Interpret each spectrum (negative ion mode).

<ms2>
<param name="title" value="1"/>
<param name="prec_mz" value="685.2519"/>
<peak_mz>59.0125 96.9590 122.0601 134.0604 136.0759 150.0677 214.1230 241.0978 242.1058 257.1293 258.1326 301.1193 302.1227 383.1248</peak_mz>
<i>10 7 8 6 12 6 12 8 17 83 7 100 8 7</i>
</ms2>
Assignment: Candidate ion formulas, none certain: C31H40F3N4O8S-, score 0.13. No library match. CE 27.5.

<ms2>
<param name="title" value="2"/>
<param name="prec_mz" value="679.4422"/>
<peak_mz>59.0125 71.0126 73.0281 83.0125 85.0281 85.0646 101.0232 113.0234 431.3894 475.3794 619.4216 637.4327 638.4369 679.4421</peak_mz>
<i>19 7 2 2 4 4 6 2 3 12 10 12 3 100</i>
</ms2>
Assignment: Losses from the precursor: C2H2O to 637.4327, C2H4O2 to 619.4216. No confident formula. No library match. CE 27.5.

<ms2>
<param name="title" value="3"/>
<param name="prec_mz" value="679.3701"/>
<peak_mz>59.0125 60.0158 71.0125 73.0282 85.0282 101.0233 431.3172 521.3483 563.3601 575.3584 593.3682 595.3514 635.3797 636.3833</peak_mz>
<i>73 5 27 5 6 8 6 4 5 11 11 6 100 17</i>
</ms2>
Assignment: Likely formula C36H56O12 ([M-H]-, ion C36H55O12-). CE 27.5.
Fragment ions: 431.3172: C27H43O4-; 521.3483: C30H49O7- loss of C6H6O5; 563.3601: C32H51O8- loss of C4H4O4; 575.3584: C33H51O8- loss of C3H4O4; 593.3682: C33H53O9- loss of C3H2O3; 635.3797: C35H55O10- loss of CO2

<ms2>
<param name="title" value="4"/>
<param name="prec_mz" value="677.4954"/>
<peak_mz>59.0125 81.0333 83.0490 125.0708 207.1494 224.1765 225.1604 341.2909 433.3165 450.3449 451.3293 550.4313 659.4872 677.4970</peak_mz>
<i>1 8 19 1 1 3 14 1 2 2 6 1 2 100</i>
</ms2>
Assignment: Best ion formula, uncertain: C36H65N6O6-. CE 27.5.
Fragment ions: 81.0333: C3H3N3-•; 224.1765: C12H22N3O-; 225.1604: C12H21N2O2-; 450.3449: C24H44N5O3-; 451.3293: C24H43N4O4-; 659.4872: C36H63N6O5- loss of H2O; 677.4970: precursor

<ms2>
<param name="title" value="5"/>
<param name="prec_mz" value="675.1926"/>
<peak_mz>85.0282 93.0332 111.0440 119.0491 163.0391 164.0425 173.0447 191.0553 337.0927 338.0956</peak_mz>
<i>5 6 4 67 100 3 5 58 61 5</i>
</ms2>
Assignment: Best ion formula, uncertain: C32H35O16-. This spectrum alone may not be enough to confirm it. CE 27.5.

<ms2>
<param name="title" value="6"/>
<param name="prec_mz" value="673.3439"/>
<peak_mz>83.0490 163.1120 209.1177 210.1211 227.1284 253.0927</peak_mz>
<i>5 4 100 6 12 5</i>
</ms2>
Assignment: Likely the lipid MGDG 24:4;O4 (C33H54O14, [M-H]-). CE 27.5.
Fragment ions: 209.1177: C12H17O3-; 227.1284: C12H19O4-; 253.0927: C9H17O8-

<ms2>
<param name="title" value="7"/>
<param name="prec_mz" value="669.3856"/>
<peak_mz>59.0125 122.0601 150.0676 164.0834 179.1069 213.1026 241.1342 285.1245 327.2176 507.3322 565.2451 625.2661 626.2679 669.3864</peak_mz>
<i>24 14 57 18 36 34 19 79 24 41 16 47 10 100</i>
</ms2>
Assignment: Losses from the precursor: C6H10O5 to 507.3322. No confident formula. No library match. CE 27.5.

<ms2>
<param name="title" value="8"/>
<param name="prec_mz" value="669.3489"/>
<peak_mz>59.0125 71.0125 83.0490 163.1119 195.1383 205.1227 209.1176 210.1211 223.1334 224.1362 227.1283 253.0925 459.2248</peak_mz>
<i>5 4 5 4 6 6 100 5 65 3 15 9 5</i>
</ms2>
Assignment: Best ion formula, uncertain: C34H53O13-. CE 27.5.
Fragment ions: 195.1383: C12H19O2-; 205.1227: C13H17O2-; 209.1176: C12H17O3-; 223.1334: C13H19O3-; 227.1283: C12H19O4-; 253.0925: C9H17O8-; 459.2248: C22H35O10-

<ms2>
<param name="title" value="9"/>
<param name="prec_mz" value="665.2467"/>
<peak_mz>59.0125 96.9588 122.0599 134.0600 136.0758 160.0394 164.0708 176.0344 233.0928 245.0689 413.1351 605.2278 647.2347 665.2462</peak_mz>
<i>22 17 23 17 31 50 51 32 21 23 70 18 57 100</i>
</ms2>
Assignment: Losses from the precursor: C2H4O2 to 605.2278. Candidate ion formulas, none certain: C33H37N4O11-, score 0.13. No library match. CE 27.5.

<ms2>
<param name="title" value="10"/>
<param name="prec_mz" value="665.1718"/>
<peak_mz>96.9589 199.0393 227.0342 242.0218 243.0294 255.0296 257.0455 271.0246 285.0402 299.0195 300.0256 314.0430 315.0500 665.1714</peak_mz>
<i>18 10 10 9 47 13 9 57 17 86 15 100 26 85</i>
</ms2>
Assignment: [M-H]- of C30H34O17; a weak lead is COc1cc(-c2oc3cc(O)cc(O)c3c(=O)c2OC2OC(COC3OC(C)C(O)C(O)C3O)C(O)C(O)C2OC(C)=O)ccc1O or something close to it. Likely class: Flavonoids. CE 27.5.
Chance of each structure for C30H34O17 [M-H]-: 0.13 COc1cc(-c2oc3cc(O)cc(O)c3c(=O)c2OC2OC(COC3OC(C)C(O)C(O)C3O)C(O)C(O)C2OC(C)=O)ccc1O; 0.87 other
Fragment ions: 199.0393: C12H7O3-; 243.0294: C13H7O5-; 257.0455: C14H9O5-; 285.0402: C15H9O6-; 314.0430: C16H10O7-•; 665.1714: precursor

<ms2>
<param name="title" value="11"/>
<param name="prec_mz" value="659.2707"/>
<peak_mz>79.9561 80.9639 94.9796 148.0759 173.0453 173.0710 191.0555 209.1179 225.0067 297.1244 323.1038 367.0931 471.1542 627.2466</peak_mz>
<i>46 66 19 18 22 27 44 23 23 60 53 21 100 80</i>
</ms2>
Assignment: Losses from the precursor: CH4O to 627.2466. No confident formula. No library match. CE 27.5.

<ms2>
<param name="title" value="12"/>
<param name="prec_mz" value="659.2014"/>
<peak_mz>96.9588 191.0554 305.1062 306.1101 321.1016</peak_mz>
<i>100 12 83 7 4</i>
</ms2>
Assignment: Best ion formula, uncertain: C29H39O15S-. CE 27.5.

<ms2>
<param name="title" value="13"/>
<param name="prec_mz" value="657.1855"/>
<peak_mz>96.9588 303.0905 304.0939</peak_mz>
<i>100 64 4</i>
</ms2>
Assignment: Best ion formula, uncertain: C29H37O15S-. CE 27.5.

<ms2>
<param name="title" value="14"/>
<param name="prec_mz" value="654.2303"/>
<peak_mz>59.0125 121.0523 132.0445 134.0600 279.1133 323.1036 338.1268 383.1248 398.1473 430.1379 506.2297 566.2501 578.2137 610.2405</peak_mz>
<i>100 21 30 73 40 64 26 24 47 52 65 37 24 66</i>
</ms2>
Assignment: Losses from the precursor: CO2 to 610.2405. Low-mass fragments fit 121.0523 C5H5N4-. No confident formula. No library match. CE 27.5.

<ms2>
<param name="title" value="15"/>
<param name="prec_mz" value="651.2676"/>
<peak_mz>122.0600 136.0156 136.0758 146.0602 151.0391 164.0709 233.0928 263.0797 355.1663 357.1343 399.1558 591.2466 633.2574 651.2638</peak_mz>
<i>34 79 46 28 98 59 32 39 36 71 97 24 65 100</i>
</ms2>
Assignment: Losses from the precursor: H2O to 633.2574, C2H4O2 to 591.2466. Candidate ion formulas, none certain: C33H39N4O10-, score 0.09. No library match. CE 27.5.

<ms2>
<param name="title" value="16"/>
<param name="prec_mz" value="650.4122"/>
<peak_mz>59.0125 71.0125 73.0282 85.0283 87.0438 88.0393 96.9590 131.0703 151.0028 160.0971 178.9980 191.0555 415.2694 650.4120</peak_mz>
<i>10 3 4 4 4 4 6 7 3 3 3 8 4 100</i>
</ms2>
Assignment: No confident formula. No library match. CE 27.5.

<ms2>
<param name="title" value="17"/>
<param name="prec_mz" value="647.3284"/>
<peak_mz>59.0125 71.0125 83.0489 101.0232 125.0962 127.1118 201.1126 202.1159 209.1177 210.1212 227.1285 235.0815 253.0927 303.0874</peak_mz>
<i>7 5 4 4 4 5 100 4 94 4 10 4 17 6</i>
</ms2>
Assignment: Likely formula C31H52O14 ([M-H]-, ion C31H51O14-). CE 27.5.
Fragment ions: 201.1126: C10H17O4-; 209.1177: C12H17O3-; 227.1285: C12H19O4-; 253.0927: C9H17O8-; 303.0874: C16H15O6-

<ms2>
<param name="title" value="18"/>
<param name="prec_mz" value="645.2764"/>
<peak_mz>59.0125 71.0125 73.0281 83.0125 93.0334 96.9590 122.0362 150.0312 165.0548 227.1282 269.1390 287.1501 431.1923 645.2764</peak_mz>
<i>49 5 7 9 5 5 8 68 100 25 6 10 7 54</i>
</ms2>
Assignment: Low-mass fragments fit 150.0312 C6H4N3O2-, 122.0362 C5H4N3O-. No confident formula. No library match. CE 27.5.

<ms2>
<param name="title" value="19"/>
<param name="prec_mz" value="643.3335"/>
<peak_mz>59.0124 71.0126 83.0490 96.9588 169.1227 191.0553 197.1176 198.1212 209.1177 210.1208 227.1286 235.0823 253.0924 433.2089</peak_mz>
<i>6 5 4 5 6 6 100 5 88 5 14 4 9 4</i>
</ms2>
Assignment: Likely formula C32H52O13 ([M-H]-, ion C32H51O13-). CE 27.5.
Fragment ions: 169.1227: C10H17O2-; 197.1176: C11H17O3-; 209.1177: C12H17O3-; 227.1286: C12H19O4-; 253.0924: C9H17O8-

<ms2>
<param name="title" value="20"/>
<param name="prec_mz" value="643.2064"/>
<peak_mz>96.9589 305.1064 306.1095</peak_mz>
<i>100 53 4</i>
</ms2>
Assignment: Best ion formula, uncertain: C29H39O14S-. CE 27.5.

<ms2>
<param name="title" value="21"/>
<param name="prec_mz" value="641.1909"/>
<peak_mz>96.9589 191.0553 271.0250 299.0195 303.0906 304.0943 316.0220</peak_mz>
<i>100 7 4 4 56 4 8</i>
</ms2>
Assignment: Best ion formula, uncertain: C29H37O14S-. CE 27.5.

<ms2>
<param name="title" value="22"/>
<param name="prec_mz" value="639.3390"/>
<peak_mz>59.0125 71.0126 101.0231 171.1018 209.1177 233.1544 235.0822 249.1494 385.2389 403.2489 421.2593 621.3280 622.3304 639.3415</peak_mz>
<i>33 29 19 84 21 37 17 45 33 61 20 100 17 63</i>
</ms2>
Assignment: Best ion formula, uncertain: C33H51O12-. CE 27.5.
Fragment ions: 209.1177: C12H17O3-; 233.1544: C15H21O2-; 235.0822: C9H15O7-; 249.1494: C15H21O3-; 385.2389: C24H33O4-; 403.2489: C24H35O5-; 421.2593: C24H37O6-; 621.3280: C33H49O11- loss of H2O; 639.3415: precursor

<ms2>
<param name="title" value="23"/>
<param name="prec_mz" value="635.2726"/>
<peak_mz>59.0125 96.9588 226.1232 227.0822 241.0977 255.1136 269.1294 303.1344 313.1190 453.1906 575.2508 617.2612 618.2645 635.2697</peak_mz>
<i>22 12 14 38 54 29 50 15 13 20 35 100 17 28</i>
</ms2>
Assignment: Best ion formula, uncertain: C33H39N4O9-. CE 27.5.
Fragment ions: 226.1232: C15H16NO-; 227.0822: C13H11N2O2-; 241.0977: C14H13N2O2-; 255.1136: C15H15N2O2-; 269.1294: C16H17N2O2-; 303.1344: C16H19N2O4-; 313.1190: C17H17N2O4-; 453.1906: C24H27N3O6-•; 575.2508: C31H35N4O7- loss of C2H4O2; 617.2612: C33H37N4O8- loss of H2O; 635.2697: precursor

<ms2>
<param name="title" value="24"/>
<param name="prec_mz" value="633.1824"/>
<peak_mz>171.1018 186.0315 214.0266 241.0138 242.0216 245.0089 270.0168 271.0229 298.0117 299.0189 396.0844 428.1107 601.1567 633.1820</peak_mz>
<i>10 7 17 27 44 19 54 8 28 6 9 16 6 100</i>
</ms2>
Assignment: Likely formula C30H34O15 ([M-H]-, ion C30H33O15-). CE 27.5.
Fragment ions: 186.0315: C11H6O3-•; 396.0844: C21H16O8-•; 428.1107: C22H20O9-•; 601.1567: C29H29O14- loss of CH4O; 633.1820: precursor

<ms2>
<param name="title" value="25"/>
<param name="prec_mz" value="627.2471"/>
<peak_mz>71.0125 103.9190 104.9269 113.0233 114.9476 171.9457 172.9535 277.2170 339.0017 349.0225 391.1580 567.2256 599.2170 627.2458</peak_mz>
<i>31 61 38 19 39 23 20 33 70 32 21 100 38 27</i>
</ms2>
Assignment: Losses from the precursor: C2H4 to 599.2170, C2H4O2 to 567.2256. No confident formula. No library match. CE 27.5.

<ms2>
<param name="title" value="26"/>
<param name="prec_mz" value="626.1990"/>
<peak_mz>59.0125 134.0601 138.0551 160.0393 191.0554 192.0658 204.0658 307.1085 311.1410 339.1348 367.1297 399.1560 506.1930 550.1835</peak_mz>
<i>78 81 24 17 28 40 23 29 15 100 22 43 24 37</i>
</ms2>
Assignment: No confident formula. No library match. CE 27.5.

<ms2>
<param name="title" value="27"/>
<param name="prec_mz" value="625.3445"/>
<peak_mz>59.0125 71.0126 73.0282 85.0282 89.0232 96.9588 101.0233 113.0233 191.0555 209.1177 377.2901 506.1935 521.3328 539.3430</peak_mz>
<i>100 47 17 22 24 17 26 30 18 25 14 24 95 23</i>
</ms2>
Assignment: Candidate ion formulas, none certain: C30H49N4O10-, score 0.12. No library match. CE 27.5.

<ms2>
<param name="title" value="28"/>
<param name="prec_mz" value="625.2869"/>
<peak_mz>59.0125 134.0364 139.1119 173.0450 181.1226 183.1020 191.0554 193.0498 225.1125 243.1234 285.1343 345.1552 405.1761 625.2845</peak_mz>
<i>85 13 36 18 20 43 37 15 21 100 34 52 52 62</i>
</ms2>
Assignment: Best ion formula, uncertain: C31H45O13-. CE 27.5.
Fragment ions: 173.0450: C7H9O5-; 181.1226: C11H17O2-; 183.1020: C10H15O3-; 191.0554: C7H11O6-; 225.1125: C12H17O4-; 243.1234: C12H19O5-; 285.1343: C14H21O6-; 345.1552: C16H25O8-; 405.1761: C18H29O10-; 625.2845: precursor

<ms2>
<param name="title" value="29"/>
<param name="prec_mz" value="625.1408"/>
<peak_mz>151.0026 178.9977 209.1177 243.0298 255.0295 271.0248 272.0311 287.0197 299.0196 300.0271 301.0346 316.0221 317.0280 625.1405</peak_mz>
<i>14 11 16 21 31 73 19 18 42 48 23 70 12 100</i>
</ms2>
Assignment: Likely myricetin-3-rutinoside, CC1OC(OCC2OC(Oc3c(-c4cc(O)c(O)c(O)c4)oc4cc(O)cc(O)c4c3=O)C(O)C(O)C2O)C(O)C(O)C1O or a close isomer (C27H30O17, [M-H]-). Likely class: Flavonoids. CE 27.5.
Fragment ions: 209.1177: C12H17O3-; 243.0298: C13H7O5-; 300.0271: C15H8O7-•; 316.0221: C15H8O8-•; 625.1405: precursor

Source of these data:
Source given for the study: Vachellia farnesiana
Instrument: Q Exactive
Dataset: Reference metabolome of Vachellia farnesiana, several tissues, redundant spectra removed
